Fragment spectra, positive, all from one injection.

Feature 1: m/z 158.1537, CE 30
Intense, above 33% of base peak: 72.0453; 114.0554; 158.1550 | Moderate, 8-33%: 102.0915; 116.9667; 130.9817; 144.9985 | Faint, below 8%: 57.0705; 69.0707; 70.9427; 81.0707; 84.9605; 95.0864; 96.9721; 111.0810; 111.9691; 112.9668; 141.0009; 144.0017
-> Likely formula C9H19NO ([M+H]+, ion C9H20NO+). Retention time: 1522 s.
Peak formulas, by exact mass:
57.0705: C4H9+ (loss of C5H11NO)
72.0453: C3H6NO+ (loss of C6H14)
95.0864: C7H11+ (loss of C2H9NO)
102.0915: C5H12NO+ (loss of C4H8)
158.1550: C9H20NO+ (precursor)

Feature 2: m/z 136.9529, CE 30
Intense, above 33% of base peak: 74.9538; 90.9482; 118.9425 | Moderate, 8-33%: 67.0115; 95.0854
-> Reads as inorganic or metal-containing ion. Retention time: 1523 s.

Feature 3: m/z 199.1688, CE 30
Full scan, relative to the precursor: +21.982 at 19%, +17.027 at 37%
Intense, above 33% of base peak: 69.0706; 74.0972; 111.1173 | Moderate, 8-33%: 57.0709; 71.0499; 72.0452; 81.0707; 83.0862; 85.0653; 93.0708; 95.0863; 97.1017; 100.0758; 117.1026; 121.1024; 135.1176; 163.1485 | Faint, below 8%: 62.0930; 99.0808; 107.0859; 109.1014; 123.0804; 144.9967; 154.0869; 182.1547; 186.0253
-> Likely formula C12H22O2 ([M+H]+, ion C12H23O2+). Retention time: 1523 s.

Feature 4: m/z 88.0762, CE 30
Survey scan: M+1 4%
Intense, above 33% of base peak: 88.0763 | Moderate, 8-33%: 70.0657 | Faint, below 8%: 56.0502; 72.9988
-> The ion is C4H10NO+. Retention time: 1523 s.
Peak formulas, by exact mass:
70.0657: C4H8N+ (loss of H2O)
88.0763: C4H10NO+ (precursor)
Structure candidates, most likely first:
0.28 Diethanolamine, OCCNCCO as [M+H-H2O]+
0.05 1,2-dimethylaziridin-2-ol, CN1CC1(C)O as [M+H]+
0.04 2-(1-Aziridinyl)ethanol, OCCN1CC1 as [M+H]+
0.63 none of these

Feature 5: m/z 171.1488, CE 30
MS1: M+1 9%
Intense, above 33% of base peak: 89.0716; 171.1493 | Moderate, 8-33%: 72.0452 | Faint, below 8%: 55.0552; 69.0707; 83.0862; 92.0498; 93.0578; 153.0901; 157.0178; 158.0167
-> [M+H]+ of C9H18N2O; best candidate, uncertain: 3-Cyclohexyl-1,1-dimethylurea, CN(C)C(=O)NC1CCCCC1. Retention time: 1523 s.
Peak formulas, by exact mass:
69.0707: C5H9+ (loss of C4H10N2O)
72.0452: C3H6NO+ (loss of C6H13N)
83.0862: C6H11+ (loss of C3H8N2O)
89.0716: C3H9N2O+ (loss of C6H10)
92.0498: C6H6N+ (loss of C3H13NO)
171.1493: C9H19N2O+ (precursor)
Structure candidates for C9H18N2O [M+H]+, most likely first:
0.64 3-Cyclohexyl-1,1-dimethylurea, CN(C)C(=O)NC1CCCCC1
0.36 none of these

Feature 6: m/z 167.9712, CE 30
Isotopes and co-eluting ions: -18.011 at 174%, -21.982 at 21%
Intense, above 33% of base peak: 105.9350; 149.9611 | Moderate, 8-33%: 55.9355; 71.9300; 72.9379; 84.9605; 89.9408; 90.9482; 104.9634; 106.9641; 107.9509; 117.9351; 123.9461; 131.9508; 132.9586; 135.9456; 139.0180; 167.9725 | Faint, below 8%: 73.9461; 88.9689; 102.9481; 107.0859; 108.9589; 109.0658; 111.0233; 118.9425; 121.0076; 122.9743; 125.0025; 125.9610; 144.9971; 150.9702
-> Reads as inorganic or metal-containing ion. Retention time: 1524 s.

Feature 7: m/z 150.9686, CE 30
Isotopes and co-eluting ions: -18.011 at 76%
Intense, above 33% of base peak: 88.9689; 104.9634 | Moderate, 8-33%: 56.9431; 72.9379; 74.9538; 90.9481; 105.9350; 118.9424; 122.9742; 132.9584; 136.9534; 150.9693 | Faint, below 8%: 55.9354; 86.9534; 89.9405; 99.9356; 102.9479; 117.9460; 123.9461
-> Reads as inorganic or metal-containing ion. Retention time: 1524 s.

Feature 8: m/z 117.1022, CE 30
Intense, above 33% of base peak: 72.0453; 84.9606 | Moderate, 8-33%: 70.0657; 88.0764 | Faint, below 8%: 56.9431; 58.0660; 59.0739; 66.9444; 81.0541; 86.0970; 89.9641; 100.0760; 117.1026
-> Likely formula C5H12N2O ([M+H]+, ion C5H13N2O+). The spectrum may be mixed. Retention time: 1524 s.
Peak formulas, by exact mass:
58.0660: C3H8N+ (loss of C2H5NO)
70.0657: C4H8N+ (loss of CH5NO)
72.0453: C3H6NO+ (loss of C2H7N)
88.0764: C4H10NO+ (loss of CH3N)
100.0760: C5H10NO+ (loss of NH3)
117.1026: C5H13N2O+ (precursor)
Structure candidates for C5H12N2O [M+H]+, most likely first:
0.53 Tetramethylurea, CN(C)C(=O)N(C)C
0.03 3-amino-N,N-dimethylpropanamide, CN(C)C(=O)CCN
0.44 none of these

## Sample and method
Source: Homo sapiens
Mass spectrometer: Agilent 6545 QTOF
Preparation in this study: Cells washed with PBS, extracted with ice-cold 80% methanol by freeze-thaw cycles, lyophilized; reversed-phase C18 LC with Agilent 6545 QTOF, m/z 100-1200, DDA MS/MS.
Run details: strain: MDA-MB-231; genotype: control (empty vector); extract: 80% methanol; material: breast cancer cells; chromatography: Reversed phase; Agilent InfityLab Poroshell 120 SB-C18 (100 x 2.1mm, 2.7um)
Dataset: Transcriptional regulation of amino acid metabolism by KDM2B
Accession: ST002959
